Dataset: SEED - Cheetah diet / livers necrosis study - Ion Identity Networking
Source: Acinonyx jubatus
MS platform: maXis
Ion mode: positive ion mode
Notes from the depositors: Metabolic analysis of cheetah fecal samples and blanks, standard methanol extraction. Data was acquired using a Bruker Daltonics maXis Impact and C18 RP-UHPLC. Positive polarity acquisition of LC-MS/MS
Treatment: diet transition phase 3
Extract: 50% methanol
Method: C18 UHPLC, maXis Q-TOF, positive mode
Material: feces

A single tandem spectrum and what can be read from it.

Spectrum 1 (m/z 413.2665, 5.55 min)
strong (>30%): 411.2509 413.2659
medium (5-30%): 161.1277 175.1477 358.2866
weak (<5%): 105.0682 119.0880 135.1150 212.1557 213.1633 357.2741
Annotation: C24H38NaO4+; most likely C24H38O4 as [M+Na]+. No structure assigned.
